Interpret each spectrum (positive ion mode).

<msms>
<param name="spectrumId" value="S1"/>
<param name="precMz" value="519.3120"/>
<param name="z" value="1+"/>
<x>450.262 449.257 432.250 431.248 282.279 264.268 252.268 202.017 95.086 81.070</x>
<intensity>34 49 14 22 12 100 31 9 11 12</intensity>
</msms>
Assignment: Tentative composition C25H47N2O7S+. Retention time: 4.9 min.
Assigned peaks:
449.257 C22H41O7S+ (loss of C3H6N2)
431.248 C22H39O6S+ (loss of C3H8N2O)
282.279 C18H36NO+
264.268 C18H34N+
252.268 C17H34N+
202.017 C7H8NO4S+
95.086 C7H11+
81.070 C6H9+

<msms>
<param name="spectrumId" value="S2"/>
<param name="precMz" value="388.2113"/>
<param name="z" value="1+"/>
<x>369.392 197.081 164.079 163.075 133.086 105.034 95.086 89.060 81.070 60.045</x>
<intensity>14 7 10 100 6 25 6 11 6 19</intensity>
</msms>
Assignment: Tentative composition C22H30NO5+. Retention time: 5.3 min.
Assigned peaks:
197.081 C10H13O4+ (loss of C12H17NO)
163.075 C10H11O2+
105.034 C7H5O+
95.086 C7H11+
81.070 C6H9+

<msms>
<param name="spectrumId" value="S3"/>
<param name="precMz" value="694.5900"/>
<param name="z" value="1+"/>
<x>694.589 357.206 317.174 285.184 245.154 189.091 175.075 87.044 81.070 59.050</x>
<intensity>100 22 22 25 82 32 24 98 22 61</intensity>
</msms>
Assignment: Fragments with one fitting formula: 87.044 C4H7O2+, 81.070 C6H9+, 59.050 C3H7O+. Ranked ion formulas (unconfirmed): C42H81NO4P+ (score 0.25, explains 100%). Retention time: 5.9 min.

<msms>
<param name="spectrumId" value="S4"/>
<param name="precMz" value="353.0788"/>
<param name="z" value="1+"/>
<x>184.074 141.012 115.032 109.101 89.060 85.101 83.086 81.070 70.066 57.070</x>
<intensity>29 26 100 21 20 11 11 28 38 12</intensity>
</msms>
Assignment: Fragments with one fitting formula: 109.101 C8H13+, 89.060 C4H9O2+, 85.101 C6H13+, 83.086 C6H11+, 81.070 C6H9+, 70.066 C4H8N+, 57.070 C4H9+. Possible markers: 89.060 (polyethylene glycol unit), 70.066 (proline immonium). Retention time: 5.0 min.

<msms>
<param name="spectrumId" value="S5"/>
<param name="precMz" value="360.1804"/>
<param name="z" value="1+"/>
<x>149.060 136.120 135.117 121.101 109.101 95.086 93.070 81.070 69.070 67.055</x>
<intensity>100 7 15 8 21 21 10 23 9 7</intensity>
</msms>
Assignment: Tentative composition C20H26NO5+. Retention time: 5.0 min.
Assigned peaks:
149.060 C9H9O2+
135.117 C10H15+
121.101 C9H13+
109.101 C8H13+
95.086 C7H11+
93.070 C7H9+
81.070 C6H9+
69.070 C5H9+
67.055 C5H7+

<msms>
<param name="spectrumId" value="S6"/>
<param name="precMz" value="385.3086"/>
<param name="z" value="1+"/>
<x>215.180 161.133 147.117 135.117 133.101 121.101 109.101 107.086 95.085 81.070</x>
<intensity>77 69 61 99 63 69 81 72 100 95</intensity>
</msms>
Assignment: Fragments with one fitting formula: 161.133 C12H17+, 147.117 C11H15+, 135.117 C10H15+, 133.101 C10H13+, 121.101 C9H13+, 109.101 C8H13+, 107.086 C8H11+, 95.085 C7H11+, 81.070 C6H9+. Retention time: 5.5 min.

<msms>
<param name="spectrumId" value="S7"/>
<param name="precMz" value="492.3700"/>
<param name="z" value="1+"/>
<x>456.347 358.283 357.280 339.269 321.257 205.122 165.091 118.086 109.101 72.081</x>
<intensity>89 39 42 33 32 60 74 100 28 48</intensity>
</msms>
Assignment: [M+H]+ of C29H49NO5; a weak lead is Val-UDCA, CC(C)C(NC(=O)CCC(C)C1CCC2C3C(O)CC4CC(O)CCC4(C)C3CCC12C)C(=O)O or something close to it. Likely class: Steroids and steroid derivatives. Retention time: 4.9 min.
Assigned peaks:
456.347 C29H46NO3+ (loss of 2 H2O)
357.280 C24H37O2+ (loss of C5H13NO3)
205.122 C13H17O2+
165.091 C10H13O2+
118.086 C5H12NO2+
109.101 C8H13+
72.081 C4H10N+

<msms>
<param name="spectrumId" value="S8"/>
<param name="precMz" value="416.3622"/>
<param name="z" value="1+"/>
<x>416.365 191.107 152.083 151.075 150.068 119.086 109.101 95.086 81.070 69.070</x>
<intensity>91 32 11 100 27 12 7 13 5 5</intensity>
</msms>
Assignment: Fragments with one fitting formula: 119.086 C9H11+, 109.101 C8H13+, 95.086 C7H11+. Retention time: 6.0 min.

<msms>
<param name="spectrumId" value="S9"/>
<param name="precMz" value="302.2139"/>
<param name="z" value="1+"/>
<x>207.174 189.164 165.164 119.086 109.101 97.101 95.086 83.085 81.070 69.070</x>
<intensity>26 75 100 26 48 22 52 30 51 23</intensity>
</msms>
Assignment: Tentative composition C16H32NO2S+. Retention time: 4.6 min.
Assigned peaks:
207.174 C14H23O+ (loss of C2H9NOS)
189.164 C14H21+ (loss of C2H11NO2S)
165.164 C12H21+ (loss of C4H11NO2S)
119.086 C9H11+ (loss of C7H21NO2S)
109.101 C8H13+ (loss of C8H19NO2S)
97.101 C7H13+
95.086 C7H11+
83.085 C6H11+
81.070 C6H9+
69.070 C5H9+

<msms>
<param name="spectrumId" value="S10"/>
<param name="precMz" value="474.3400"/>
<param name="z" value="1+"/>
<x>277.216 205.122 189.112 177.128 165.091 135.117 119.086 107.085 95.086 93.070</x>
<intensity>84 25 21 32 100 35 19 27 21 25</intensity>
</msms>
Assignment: Fragments with one fitting formula: 135.117 C10H15+, 119.086 C9H11+, 107.085 C8H11+, 95.086 C7H11+, 93.070 C7H9+. Retention time: 5.3 min.

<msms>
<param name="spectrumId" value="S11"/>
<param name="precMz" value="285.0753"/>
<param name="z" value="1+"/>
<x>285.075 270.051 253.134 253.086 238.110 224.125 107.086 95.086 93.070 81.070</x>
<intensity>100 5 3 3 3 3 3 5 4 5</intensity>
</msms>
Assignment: Fragments with one fitting formula: 95.086 C7H11+, 81.070 C6H9+. Ranked ion formulas (unconfirmed): C16H13O5+ (score 0.89, explains 69%). The first would be C16H12O5 as [M+H]+. Retention time: 4.5 min.

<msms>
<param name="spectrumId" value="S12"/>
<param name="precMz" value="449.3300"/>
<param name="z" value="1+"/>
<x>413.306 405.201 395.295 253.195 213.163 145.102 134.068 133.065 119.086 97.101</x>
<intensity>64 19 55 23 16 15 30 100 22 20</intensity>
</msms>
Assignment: Fragments with one fitting formula: 145.102 C11H13+, 119.086 C9H11+, 97.101 C7H13+. Retention time: 4.8 min.

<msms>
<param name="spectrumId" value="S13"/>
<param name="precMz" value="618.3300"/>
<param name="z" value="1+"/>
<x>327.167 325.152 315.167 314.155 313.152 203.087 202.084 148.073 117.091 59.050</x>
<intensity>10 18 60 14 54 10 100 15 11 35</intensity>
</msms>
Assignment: Fragments with one fitting formula: 117.091 C6H13O2+, 59.050 C3H7O+. Retention time: 4.5 min.

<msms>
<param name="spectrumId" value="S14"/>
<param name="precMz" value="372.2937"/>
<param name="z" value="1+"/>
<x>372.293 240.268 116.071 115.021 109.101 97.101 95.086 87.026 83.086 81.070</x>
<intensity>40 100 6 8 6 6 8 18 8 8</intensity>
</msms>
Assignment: Ion C21H42NO2S+, likely [M+H]+ of C21H41NO2S; structure open. Likely class: Carboxylic acids and derivatives. This scan alone may not settle the call. Retention time: 6.0 min.
Assigned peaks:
372.293 precursor
240.268 C16H34N+ (loss of C5H8O2S)
116.071 C5H10NO2+
115.021 C5H7OS+
109.101 C8H13+
97.101 C7H13+
95.086 C7H11+
87.026 C4H7S+
83.086 C6H11+
81.070 C6H9+
Chance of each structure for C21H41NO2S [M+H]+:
CCCCCCCCCCCCCCCCCC1NC(C(=O)O)CS1 (in silico) 15%
other 85%

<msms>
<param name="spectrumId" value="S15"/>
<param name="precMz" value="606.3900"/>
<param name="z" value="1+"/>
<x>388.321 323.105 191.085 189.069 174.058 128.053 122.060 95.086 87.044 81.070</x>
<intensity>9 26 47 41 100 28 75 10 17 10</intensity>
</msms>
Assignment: Ion C33H56N3O5S+, likely [M+H]+ of C33H55N3O5S; structure open. Likely class: Carboxylic acids and derivatives. Retention time: 5.7 min.
Assigned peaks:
388.321 C25H42NO2+
174.058 C7H12NO2S+
128.053 C6H10NS+
122.060 C7H8NO+
95.086 C7H11+
87.044 C4H7O2+
81.070 C6H9+
Chance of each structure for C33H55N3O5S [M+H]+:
CCCCCCCCCCCCCCCCCC(=O)NC(C(=O)NCC1NC(C(=O)O)C(C)(C)S1)c1ccc(O)cc1 (in silico) 14%
CCCCCCCCCCCCCCCCCC(=O)Oc1ccc(C(N)C(=O)NCC2NC(C(=O)O)C(C)(C)S2)cc1 (in silico) 3%
other 83%

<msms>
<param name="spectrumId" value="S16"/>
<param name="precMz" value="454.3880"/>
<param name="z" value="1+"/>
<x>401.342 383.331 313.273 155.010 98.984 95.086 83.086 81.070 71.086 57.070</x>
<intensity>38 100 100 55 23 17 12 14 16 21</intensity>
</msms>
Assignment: [M+NH4]+ of C27H48O4; a weak lead is 5beta-cholestane-3alpha,7alpha,12alpha,26-tetrol, CC(CO)CCCC(C)C1CCC2C3C(O)CC4CC(O)CCC4(C)C3CC(O)C12C or something close to it. Likely class: Steroids and steroid derivatives. Retention time: 5.0 min.
Assigned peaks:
401.342 C27H45O2+ (loss of 2 H2O + NH3)
383.331 C27H43O+ (loss of H9NO3)
313.273 C19H37O3+ (loss of C8H15NO)
95.086 C7H11+
83.086 C6H11+
81.070 C6H9+
71.086 C5H11+
57.070 C4H9+
Chance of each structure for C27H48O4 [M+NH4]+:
5beta-cholestane-3alpha,7alpha,12alpha,26-tetrol, CC(CO)CCCC(C)C1CCC2C3C(O)CC4CC(O)CCC4(C)C3CC(O)C12C 11%
other 89%

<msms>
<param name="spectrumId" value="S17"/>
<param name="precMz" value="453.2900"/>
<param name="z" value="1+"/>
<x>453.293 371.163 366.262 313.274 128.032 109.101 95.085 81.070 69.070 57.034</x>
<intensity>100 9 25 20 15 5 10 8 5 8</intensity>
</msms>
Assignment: Fragments with one fitting formula: 109.101 C8H13+, 95.085 C7H11+, 81.070 C6H9+, 69.070 C5H9+, 57.034 C3H5O+. Retention time: 5.2 min.

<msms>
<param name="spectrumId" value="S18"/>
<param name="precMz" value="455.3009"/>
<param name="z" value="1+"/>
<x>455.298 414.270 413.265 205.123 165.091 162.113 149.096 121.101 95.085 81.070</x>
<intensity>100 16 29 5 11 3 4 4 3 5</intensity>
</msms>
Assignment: Fragments with one fitting formula: 162.113 C7H16NO3+, 149.096 C10H13O+, 121.101 C9H13+, 95.085 C7H11+, 81.070 C6H9+. Retention time: 4.6 min.

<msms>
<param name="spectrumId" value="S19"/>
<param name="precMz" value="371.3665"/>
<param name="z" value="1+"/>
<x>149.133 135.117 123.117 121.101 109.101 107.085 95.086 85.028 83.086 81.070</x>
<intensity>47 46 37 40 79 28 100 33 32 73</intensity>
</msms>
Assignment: Fragments with one fitting formula: 149.133 C11H17+, 135.117 C10H15+, 123.117 C9H15+, 121.101 C9H13+, 109.101 C8H13+, 107.085 C8H11+, 95.086 C7H11+, 85.028 C4H5O2+, 83.086 C6H11+, 81.070 C6H9+. Retention time: 5.1 min.

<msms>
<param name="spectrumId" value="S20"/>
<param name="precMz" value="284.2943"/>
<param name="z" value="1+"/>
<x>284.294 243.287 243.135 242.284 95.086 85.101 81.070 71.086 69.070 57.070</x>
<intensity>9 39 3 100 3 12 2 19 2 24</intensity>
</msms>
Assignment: Tentative composition C18H38NO+. May be an in-source fragment. Retention time: 5.2 min.
Assigned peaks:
284.294 precursor
242.284 C16H36N+ (loss of C2H2O)
85.101 C6H13+ (loss of C12H25NO)
71.086 C5H11+
57.070 C4H9+

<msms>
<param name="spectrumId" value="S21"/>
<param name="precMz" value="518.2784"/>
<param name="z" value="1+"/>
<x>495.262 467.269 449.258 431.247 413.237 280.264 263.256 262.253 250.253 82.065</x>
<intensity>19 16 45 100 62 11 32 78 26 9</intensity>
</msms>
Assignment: Ranked ion formulas (unconfirmed): C25H44NO8S+ (score 0.52, explains 85%). The first would be C25H43NO8S as [M+H]+. Assuming C25H44NO8S+: assigned ions: 449.258 C22H41O7S+, 431.247 C22H39O6S+, 413.237 C22H37O5S+, 280.264 C18H34NO+, 262.253 C18H32N+, 250.253 C17H32N+, 82.065 C5H8N+. Retention time: 4.6 min.

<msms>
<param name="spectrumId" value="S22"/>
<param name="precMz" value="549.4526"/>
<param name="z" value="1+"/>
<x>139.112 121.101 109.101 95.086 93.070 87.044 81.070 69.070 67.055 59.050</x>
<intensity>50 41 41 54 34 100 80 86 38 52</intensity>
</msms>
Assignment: Ion C34H61O5+, likely [M+H]+ of C34H60O5; structure open. Retention time: 6.0 min.
Assigned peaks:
139.112 C9H15O+
121.101 C9H13+
109.101 C8H13+
95.086 C7H11+
93.070 C7H9+
87.044 C4H7O2+
81.070 C6H9+
69.070 C5H9+
67.055 C5H7+
59.050 C3H7O+

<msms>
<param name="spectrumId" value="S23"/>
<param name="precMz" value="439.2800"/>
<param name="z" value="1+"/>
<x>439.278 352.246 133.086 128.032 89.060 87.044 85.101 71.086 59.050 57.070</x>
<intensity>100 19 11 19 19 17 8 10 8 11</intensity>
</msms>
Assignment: Ion C21H40N2NaO6+, likely [M+Na]+ of C21H40N2O6; structure open. This ion alone may not settle the call. Retention time: 5.1 min.
Assigned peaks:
439.278 precursor
352.246 C18H35NNaO4+ (loss of C3H5NO2)
128.032 C3H7NNaO3+
87.044 C4H7O2+
85.101 C6H13+
71.086 C5H11+
59.050 C3H7O+
57.070 C4H9+

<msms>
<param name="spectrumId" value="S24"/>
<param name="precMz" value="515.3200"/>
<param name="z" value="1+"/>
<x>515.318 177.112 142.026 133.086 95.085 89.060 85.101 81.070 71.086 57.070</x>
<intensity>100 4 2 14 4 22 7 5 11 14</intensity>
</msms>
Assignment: Ranked ion formulas (unconfirmed): C27H47O9+ (score 0.65, explains 90%). The first would be C27H46O9 as [M+H]+. Assuming C27H47O9+: fragment formulas: 177.112 C8H17O4+, 133.086 C6H13O3+, 95.085 C7H11+, 89.060 C4H9O2+, 85.101 C6H13+, 81.070 C6H9+, 71.086 C5H11+, 57.070 C4H9+. Retention time: 5.3 min.

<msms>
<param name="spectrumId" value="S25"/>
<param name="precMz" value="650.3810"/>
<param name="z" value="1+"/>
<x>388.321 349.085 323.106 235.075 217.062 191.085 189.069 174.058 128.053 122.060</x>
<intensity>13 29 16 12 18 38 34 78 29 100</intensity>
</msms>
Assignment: Tentative composition C34H56N3O7S+. Retention time: 5.6 min.
Assigned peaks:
388.321 C25H42NO2+
217.062 C11H9N2O3+
174.058 C7H12NO2S+
128.053 C6H10NS+
122.060 C7H8NO+

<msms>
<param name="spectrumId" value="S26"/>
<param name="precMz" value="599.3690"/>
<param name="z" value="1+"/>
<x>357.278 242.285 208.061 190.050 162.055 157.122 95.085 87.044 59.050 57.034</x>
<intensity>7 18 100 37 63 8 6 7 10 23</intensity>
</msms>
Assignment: Tentative composition C34H51N2O7+. Retention time: 5.2 min.
Assigned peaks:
357.278 C24H37O2+
242.285 C16H36N+
208.061 C10H10NO4+
190.050 C10H8NO3+
162.055 C9H8NO2+
157.122 C9H17O2+
95.085 C7H11+
87.044 C4H7O2+
59.050 C3H7O+
57.034 C3H5O+

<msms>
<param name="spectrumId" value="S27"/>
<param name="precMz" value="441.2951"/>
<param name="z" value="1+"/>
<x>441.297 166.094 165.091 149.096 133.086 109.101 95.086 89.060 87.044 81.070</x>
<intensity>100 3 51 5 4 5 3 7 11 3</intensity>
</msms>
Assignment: Ion C26H42NaO4+, likely [M+Na]+ of C26H42O4; structure open. Likely class: Steroids and steroid derivatives. This ion alone may not settle the call. Retention time: 5.4 min.
Assigned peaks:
441.297 precursor
165.091 C10H13O2+
149.096 C10H13O+
109.101 C8H13+
95.086 C7H11+
87.044 C4H7O2+
81.070 C6H9+

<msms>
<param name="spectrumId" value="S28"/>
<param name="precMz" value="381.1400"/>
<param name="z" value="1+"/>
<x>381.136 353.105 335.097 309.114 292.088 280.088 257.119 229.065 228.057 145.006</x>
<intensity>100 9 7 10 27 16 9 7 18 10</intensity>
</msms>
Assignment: Precursor loses C2H6O to 335.097. Retention time: 4.3 min.

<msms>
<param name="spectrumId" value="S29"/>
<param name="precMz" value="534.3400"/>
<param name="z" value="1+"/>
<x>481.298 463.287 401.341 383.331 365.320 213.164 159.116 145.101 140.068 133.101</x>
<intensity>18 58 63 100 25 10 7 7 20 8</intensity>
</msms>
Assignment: Fragments with one fitting formula: 159.116 C12H15+, 145.101 C11H13+, 133.101 C10H13+. Retention time: 4.4 min.

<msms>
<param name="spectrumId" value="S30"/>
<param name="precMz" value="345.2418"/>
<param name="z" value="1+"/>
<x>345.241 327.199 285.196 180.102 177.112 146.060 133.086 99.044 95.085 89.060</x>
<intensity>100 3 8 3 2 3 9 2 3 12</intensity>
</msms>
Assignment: Tentative composition C22H33O3+. Retention time: 4.4 min.
Assigned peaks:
345.241 precursor
99.044 C5H7O2+
95.085 C7H11+

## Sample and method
Organism or sample type: Homo sapiens
MS platform: Q Exactive
Clinical group: healthy
Method: C18 positive ESI, Q Exactive
Material: feces
Extract: ethanol-water (9:1)
Study: Amerindians UrbanizationGradient
Accession: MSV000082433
